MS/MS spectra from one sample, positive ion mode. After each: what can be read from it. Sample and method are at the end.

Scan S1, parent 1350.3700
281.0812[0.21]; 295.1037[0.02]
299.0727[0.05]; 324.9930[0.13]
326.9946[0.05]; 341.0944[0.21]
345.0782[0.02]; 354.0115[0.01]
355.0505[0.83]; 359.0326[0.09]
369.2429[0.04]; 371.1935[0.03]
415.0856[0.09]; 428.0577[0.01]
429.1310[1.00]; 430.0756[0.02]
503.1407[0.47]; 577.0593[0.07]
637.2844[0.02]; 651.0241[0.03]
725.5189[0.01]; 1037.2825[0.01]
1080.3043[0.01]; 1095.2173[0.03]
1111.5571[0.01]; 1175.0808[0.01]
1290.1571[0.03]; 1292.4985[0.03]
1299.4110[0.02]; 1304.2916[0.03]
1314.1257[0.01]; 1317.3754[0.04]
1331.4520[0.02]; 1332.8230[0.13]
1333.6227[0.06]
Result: Likely siloxane background ion. This scan alone may not settle the call. Eluted at 26.5 min.

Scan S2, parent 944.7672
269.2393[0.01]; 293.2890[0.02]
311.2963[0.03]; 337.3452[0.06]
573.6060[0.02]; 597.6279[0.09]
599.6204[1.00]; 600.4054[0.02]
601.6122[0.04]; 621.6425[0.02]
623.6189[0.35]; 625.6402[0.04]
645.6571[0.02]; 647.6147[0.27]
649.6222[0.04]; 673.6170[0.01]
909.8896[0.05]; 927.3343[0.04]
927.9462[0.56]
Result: Ion formula probably C61H102NO6+. Eluted at 26.6 min.

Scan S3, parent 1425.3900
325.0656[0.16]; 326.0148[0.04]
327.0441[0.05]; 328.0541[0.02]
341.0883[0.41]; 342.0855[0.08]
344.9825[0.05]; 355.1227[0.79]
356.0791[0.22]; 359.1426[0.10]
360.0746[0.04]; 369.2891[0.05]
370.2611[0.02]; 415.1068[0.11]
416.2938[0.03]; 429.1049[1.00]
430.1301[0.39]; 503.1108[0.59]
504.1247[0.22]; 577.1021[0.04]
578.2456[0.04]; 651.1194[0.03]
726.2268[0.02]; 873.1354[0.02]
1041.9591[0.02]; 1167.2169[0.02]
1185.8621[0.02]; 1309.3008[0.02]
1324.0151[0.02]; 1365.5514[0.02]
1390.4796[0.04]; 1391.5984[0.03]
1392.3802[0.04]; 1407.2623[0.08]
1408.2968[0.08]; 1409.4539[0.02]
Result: Likely siloxane background ion. This scan alone may not settle the call. Eluted at 26.8 min.

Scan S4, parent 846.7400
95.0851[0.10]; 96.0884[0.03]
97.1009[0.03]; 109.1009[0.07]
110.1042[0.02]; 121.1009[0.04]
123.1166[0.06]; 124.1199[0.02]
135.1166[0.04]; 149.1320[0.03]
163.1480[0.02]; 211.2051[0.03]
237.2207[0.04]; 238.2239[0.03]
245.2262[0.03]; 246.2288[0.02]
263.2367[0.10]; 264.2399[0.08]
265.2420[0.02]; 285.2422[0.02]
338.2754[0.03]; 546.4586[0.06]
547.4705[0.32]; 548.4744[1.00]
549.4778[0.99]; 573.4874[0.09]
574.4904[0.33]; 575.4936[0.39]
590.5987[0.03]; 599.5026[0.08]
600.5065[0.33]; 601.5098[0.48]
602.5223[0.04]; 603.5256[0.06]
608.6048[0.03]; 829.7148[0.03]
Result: Ion formula probably C53H98NO6+. What was isolated is the M+2 isotope of that ion. Eluted at 26.8 min.

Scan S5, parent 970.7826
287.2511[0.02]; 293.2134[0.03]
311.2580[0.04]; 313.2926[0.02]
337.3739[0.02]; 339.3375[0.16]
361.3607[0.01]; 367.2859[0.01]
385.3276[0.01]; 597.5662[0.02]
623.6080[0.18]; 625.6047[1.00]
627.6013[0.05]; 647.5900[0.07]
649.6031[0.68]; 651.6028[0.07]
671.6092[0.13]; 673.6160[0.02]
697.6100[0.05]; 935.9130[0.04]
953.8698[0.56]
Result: Ion formula probably C63H104NO6+. This scan alone may not settle the call. Eluted at 26.9 min.

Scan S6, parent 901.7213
93.0695[0.01]; 95.0852[0.02] "C7H11+"
107.0854[0.01]; 109.1010[0.02] "C8H13+"
121.1011[0.01]; 123.1167[0.01] "C9H15+"
133.1012[0.01]; 135.1168[0.01]
137.1325[0.01]; 149.1325[0.01]
161.1326[0.01]; 163.1481[0.01]
175.1483[0.01]; 245.2260[0.01]
263.2368[0.02] "C18H31O+"; 265.2527[0.01]
301.2139[0.01]; 303.2293[0.02] "C18H32NaO2+"
573.4792[0.01]; 597.4878[0.04] "C39H65O4+"
598.4895[0.01]; 599.5035[0.21] "C39H67O4+"
600.5071[0.07]; 601.5178[0.04]
602.5215[0.01]; 619.4698[0.06]
620.4713[0.02]; 621.4850[0.30]
622.4885[0.09]; 623.5002[0.06]
624.5040[0.02]; 645.4802[0.01]
647.4978[0.01]; 901.7245[1.00] "C57H98NaO6+ precursor"
Result: Ion formula probably C57H98NaO6+. Eluted at 26.9 min.

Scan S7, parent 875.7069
573.6292[0.05]; 575.6138[0.08]
593.5714[0.10]; 595.5993[0.70] "C39H79O3+"
597.5706[1.00]; 598.4932[0.05]
619.5997[0.94]; 621.6081[0.19]
857.8922[0.09]; 858.8895[0.05]
Result: Ion formula C55H96NaO6+; adduct and structure open. Likely class: Glycerolipids. This scan alone may not settle the call. Eluted at 27.0 min.

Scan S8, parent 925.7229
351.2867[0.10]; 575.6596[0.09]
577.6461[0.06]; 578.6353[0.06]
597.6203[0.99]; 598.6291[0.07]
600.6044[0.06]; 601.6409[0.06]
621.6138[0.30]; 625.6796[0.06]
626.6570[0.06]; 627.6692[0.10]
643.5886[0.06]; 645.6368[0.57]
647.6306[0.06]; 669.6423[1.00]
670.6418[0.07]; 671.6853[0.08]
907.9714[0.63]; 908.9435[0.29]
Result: Ion formula C59H98NaO6+; adduct and structure open. This scan alone may not settle the call. Eluted at 27.1 min.

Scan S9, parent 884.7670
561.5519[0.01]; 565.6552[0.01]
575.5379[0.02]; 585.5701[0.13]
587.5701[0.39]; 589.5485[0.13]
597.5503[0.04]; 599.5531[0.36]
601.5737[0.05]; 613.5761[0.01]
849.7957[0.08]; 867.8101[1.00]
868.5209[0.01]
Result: Ion formula probably C56H102NO6+. Some main peaks are unassigned, so the spectrum may be mixed. Eluted at 27.1 min.

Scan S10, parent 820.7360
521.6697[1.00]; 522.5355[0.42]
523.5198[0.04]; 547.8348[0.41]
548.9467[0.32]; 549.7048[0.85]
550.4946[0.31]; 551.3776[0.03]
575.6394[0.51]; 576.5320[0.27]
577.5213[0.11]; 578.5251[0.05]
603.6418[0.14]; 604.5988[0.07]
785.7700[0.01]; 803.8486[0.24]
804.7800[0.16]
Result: Ion formula probably C51H98NO6+. Eluted at 27.2 min.

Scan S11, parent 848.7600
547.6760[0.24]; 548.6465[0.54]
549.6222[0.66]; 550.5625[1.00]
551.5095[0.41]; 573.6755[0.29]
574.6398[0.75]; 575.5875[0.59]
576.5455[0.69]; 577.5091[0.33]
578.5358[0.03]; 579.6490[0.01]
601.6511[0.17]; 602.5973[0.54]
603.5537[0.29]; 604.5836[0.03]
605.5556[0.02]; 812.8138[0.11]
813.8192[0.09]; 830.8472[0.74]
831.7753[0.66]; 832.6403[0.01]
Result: Ion formula probably C53H100NO6+. What was isolated is the M+2 isotope of that ion. Eluted at 27.3 min.

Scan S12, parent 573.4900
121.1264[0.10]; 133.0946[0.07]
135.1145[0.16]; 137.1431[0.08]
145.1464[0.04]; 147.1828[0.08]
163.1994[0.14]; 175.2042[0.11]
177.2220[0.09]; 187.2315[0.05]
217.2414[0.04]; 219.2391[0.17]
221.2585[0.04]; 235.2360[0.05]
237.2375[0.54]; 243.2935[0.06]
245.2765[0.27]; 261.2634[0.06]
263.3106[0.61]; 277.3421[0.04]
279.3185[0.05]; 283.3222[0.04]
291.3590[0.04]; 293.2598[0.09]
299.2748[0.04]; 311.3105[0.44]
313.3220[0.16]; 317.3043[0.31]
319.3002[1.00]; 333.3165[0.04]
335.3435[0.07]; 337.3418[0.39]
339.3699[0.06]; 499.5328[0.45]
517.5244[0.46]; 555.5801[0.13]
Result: Ion formula probably C34H69O4S+. This scan alone may not settle the call. Eluted at 27.3 min.

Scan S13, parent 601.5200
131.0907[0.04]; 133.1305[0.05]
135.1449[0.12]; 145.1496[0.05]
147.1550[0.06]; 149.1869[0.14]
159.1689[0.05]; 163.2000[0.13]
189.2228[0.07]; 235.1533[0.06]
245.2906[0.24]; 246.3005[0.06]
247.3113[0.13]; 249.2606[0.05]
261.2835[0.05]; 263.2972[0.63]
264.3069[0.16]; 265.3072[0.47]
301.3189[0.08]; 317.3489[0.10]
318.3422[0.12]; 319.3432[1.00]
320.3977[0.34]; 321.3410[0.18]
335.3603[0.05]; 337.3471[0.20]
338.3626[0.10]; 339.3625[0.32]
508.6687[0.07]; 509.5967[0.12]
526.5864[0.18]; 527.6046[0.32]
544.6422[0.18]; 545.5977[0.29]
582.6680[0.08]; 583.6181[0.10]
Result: Ion formula probably C39H69O4+. This scan alone may not settle the call. Eluted at 27.4 min.

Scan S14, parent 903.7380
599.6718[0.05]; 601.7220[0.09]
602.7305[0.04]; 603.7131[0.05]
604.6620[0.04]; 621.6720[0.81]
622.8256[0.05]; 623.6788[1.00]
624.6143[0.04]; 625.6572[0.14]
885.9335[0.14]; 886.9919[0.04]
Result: Ion formula C57H100NaO6+; adduct and structure open. This scan alone may not settle the call. Eluted at 27.4 min.

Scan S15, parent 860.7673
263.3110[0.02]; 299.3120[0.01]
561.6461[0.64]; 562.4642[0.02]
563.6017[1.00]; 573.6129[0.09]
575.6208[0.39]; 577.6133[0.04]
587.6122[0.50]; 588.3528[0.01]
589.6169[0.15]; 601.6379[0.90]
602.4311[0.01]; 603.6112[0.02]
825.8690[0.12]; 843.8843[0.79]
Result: Ion formula probably C54H102NO6+. This scan alone may not settle the call. Eluted at 27.5 min.

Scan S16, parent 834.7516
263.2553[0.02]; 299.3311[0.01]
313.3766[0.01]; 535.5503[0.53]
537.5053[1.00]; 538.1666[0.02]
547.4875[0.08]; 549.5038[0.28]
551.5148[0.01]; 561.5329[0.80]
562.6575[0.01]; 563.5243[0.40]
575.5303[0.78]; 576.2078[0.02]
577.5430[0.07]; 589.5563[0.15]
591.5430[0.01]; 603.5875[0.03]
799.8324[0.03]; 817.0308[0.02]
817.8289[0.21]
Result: Ion formula C52H100NO6+; adduct and structure open. This scan alone may not settle the call. Eluted at 27.5 min.

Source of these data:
Source: Homo sapiens
Instrument: LTQ Velos ETD
Study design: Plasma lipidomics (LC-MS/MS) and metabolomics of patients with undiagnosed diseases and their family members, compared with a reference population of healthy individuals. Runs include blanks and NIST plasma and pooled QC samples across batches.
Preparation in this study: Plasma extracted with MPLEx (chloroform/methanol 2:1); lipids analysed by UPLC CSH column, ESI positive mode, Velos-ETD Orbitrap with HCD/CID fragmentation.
Method: LC-MS/MS lipidomics, positive mode
Material: blood plasma
Project: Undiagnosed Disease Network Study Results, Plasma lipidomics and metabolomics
